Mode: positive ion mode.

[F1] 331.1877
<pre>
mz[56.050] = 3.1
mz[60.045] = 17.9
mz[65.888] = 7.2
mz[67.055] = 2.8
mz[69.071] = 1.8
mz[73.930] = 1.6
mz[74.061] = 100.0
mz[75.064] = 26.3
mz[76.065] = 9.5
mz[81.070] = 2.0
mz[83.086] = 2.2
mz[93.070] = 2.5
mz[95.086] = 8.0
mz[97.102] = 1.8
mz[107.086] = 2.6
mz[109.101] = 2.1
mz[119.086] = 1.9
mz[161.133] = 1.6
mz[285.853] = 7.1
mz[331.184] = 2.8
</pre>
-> Low-mass fragments fit 95.086 C7H11+, 74.061 C3H8NO+, 60.045 C2H6NO+. Retention time: 5.2 min.

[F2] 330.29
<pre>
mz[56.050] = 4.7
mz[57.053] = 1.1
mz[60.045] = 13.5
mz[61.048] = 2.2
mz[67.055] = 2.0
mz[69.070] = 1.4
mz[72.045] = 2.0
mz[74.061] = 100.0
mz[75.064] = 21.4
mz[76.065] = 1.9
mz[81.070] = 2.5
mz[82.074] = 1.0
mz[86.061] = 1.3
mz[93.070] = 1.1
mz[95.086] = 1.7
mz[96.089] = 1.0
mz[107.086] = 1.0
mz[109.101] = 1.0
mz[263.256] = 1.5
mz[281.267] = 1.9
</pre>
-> Low-mass fragments fit 74.061 C3H8NO+, 60.045 C2H6NO+. Retention time: 5.2 min.

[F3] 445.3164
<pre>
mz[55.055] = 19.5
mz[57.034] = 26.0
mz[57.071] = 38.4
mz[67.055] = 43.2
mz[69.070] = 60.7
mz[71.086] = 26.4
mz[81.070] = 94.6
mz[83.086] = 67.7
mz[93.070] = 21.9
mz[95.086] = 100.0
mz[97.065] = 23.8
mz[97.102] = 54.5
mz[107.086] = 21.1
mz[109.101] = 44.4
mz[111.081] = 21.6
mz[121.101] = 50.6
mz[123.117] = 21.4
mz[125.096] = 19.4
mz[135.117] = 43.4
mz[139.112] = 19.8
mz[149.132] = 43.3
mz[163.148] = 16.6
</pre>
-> Low-mass fragments fit 163.148 C12H19+, 149.132 C11H17+, 139.112 C9H15O+, 125.096 C8H13O+, 123.117 C9H15+, 111.081 C7H11O+, 109.101 C8H13+, 107.086 C8H11+, 97.102 C7H13+, 97.065 C6H9O+, 95.086 C7H11+, 93.070 C7H9+, 83.086 C6H11+, 81.070 C6H9+, 71.086 C5H11+, 69.070 C5H9+, 67.055 C5H7+, 57.071 C4H9+, 57.034 C3H5O+, 55.055 C4H7+. Retention time: 5.2 min.

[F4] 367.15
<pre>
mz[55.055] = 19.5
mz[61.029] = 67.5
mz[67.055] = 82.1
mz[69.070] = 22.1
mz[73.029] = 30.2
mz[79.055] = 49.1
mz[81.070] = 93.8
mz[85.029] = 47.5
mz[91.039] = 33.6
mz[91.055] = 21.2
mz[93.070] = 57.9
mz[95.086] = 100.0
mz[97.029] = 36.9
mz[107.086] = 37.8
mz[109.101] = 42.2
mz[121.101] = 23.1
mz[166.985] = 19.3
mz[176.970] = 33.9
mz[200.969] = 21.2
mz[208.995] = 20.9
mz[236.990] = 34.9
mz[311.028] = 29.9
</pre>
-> Low-mass fragments fit 109.101 C8H13+, 107.086 C8H11+, 97.029 C5H5O2+, 95.086 C7H11+, 93.070 C7H9+, 91.055 C7H7+, 91.039 C3H7O3+, 85.029 C4H5O2+, 81.070 C6H9+, 79.055 C6H7+, 73.029 C3H5O2+, 69.070 C5H9+, 67.055 C5H7+, 61.029 C2H5O2+, 55.055 C4H7+. Retention time: 5.2 min.

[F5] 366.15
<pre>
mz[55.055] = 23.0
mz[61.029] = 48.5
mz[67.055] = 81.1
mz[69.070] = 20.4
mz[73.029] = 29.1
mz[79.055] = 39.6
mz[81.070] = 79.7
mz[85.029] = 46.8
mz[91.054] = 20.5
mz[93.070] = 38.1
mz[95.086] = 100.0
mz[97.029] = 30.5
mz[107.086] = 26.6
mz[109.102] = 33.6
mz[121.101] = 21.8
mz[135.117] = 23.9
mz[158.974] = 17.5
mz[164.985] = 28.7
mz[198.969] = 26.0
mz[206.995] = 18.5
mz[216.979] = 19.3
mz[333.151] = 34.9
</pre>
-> Low-mass fragments fit 109.102 C8H13+, 107.086 C8H11+, 97.029 C5H5O2+, 95.086 C7H11+, 93.070 C7H9+, 91.054 C7H7+, 85.029 C4H5O2+, 81.070 C6H9+, 79.055 C6H7+, 73.029 C3H5O2+, 69.070 C5H9+, 67.055 C5H7+, 61.029 C2H5O2+, 55.055 C4H7+. Retention time: 5.2 min.

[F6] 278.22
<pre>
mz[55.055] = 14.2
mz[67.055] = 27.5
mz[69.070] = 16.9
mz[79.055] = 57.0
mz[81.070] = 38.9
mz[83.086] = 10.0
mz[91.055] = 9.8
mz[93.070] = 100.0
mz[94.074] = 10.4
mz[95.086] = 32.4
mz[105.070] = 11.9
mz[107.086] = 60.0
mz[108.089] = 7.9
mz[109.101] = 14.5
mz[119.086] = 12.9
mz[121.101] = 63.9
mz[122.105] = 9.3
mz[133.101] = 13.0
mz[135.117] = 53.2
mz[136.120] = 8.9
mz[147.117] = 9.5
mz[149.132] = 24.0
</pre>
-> Ion formula probably C18H29O2+. The selected precursor is its M+1 isotope peak. (p = 0.85). Retention time: 5.3 min.

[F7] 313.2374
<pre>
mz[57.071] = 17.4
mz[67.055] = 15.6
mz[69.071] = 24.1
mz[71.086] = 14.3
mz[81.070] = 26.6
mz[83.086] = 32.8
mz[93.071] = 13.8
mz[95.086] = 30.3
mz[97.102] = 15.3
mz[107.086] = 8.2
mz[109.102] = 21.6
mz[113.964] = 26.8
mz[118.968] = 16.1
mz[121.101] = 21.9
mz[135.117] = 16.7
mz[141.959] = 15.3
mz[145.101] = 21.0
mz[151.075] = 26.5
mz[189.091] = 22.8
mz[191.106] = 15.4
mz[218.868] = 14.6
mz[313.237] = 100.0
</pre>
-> Low-mass fragments fit 109.102 C8H13+, 107.086 C8H11+, 97.102 C7H13+, 95.086 C7H11+, 93.071 C7H9+, 83.086 C6H11+, 81.070 C6H9+, 71.086 C5H11+, 69.071 C5H9+, 67.055 C5H7+, 57.071 C4H9+. Retention time: 5.3 min.

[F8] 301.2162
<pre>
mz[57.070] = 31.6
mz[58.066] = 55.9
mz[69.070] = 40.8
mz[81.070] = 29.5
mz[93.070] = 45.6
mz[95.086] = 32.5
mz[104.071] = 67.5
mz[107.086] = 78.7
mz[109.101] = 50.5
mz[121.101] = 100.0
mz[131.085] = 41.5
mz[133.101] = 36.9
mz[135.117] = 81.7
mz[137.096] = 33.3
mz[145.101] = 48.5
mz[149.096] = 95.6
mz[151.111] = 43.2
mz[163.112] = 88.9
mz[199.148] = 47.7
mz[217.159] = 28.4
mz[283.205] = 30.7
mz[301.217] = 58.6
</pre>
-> Low-mass fragments fit 145.101 C11H13+, 137.096 C9H13O+, 131.085 C10H11+, 109.101 C8H13+, 107.086 C8H11+, 95.086 C7H11+, 93.070 C7H9+, 81.070 C6H9+, 69.070 C5H9+, 58.066 C3H8N+, 57.070 C4H9+. Retention time: 5.3 min.

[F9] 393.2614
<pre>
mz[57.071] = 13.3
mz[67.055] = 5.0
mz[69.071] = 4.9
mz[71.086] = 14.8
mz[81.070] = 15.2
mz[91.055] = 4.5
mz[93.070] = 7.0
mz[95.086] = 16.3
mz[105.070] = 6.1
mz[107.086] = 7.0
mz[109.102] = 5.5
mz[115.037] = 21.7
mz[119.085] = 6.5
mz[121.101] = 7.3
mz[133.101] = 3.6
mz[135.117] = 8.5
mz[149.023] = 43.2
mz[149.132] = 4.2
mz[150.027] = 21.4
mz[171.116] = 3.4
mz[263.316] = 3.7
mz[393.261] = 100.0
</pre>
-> Low-mass fragments fit 171.116 C13H15+, 119.085 C9H11+, 109.102 C8H13+, 107.086 C8H11+, 105.070 C8H9+, 95.086 C7H11+, 93.070 C7H9+, 91.055 C7H7+, 81.070 C6H9+, 71.086 C5H11+, 69.071 C5H9+, 67.055 C5H7+, 57.071 C4H9+. Retention time: 5.3 min.

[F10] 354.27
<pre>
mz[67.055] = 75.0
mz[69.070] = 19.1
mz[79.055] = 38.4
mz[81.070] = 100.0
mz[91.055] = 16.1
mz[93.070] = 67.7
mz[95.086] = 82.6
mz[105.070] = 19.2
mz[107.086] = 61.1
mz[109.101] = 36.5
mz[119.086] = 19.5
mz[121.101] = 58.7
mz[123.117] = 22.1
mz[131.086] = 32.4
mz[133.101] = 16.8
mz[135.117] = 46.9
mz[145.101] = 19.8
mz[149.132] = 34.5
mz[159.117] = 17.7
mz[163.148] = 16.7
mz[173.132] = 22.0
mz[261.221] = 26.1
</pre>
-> Low-mass fragments fit 149.132 C11H17+, 145.101 C11H13+, 131.086 C10H11+, 123.117 C9H15+, 119.086 C9H11+, 109.101 C8H13+, 107.086 C8H11+, 105.070 C8H9+, 95.086 C7H11+, 93.070 C7H9+, 91.055 C7H7+, 81.070 C6H9+, 79.055 C6H7+, 69.070 C5H9+, 67.055 C5H7+. Retention time: 5.3 min.

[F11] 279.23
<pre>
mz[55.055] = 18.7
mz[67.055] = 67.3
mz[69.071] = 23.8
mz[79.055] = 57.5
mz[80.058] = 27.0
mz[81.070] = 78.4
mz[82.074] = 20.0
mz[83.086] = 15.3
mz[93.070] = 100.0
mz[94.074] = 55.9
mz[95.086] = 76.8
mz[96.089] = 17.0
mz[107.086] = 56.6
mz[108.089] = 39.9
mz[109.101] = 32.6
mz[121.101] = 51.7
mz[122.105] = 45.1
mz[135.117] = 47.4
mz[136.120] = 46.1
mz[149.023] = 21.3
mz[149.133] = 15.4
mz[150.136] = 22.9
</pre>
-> Low-mass fragments fit 109.101 C8H13+, 83.086 C6H11+, 79.055 C6H7+, 69.071 C5H9+, 67.055 C5H7+, 55.055 C4H7+. Retention time: 5.3 min.

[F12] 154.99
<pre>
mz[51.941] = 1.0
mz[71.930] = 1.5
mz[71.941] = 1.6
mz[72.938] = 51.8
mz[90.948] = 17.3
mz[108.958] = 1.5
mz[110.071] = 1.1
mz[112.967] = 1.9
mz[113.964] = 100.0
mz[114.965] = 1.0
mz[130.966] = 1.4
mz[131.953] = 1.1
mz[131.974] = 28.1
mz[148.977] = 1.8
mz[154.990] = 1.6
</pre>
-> Likely inorganic or metal-containing ion. (p = 0.80). Retention time: 5.3 min.

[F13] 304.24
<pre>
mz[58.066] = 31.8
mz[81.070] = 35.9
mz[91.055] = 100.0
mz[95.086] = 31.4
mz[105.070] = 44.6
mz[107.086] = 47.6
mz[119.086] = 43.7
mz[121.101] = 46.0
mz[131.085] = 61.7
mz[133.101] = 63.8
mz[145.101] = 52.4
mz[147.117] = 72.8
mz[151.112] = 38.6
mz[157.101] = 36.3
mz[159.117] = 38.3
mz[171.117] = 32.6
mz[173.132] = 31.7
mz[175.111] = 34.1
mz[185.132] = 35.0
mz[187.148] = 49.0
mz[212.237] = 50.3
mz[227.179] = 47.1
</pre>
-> Low-mass fragments fit 173.132 C13H17+, 171.117 C13H15+, 159.117 C12H15+, 157.101 C12H13+, 147.117 C11H15+, 145.101 C11H13+, 131.085 C10H11+, 119.086 C9H11+, 107.086 C8H11+, 105.070 C8H9+, 95.086 C7H11+, 91.055 C7H7+, 81.070 C6H9+, 58.066 C3H8N+. Retention time: 5.3 min.

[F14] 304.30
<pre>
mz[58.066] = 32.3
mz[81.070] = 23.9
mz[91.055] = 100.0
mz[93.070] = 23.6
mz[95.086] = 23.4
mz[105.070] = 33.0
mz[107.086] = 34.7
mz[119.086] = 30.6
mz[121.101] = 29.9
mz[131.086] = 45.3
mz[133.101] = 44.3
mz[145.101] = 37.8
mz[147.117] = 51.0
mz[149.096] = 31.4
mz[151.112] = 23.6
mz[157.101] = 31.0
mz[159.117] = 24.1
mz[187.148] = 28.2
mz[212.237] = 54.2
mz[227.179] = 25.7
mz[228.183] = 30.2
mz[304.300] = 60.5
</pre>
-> Low-mass fragments fit 147.117 C11H15+, 119.086 C9H11+, 107.086 C8H11+, 105.070 C8H9+, 95.086 C7H11+, 93.070 C7H9+, 91.055 C7H7+, 81.070 C6H9+, 58.066 C3H8N+. Retention time: 5.3 min.

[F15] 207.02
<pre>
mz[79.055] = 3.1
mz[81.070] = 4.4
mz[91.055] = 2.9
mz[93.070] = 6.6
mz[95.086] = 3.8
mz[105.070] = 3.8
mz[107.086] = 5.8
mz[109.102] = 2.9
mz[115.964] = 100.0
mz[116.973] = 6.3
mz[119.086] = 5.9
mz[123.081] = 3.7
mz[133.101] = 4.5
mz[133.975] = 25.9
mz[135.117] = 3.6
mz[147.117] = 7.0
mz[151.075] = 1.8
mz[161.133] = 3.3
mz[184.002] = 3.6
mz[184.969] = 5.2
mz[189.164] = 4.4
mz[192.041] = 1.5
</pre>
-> Likely inorganic or metal-containing ion. A better scan would help confirm this. (p = 0.78). Retention time: 5.4 min.

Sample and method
Sample origin: Euphorbiaceae
MS platform: Q-Exactive Plus
Preparation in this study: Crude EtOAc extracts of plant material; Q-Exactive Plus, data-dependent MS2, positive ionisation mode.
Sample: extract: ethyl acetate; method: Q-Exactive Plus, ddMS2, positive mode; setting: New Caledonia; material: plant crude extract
Study: New Caledonian Euphorbiaceae part1
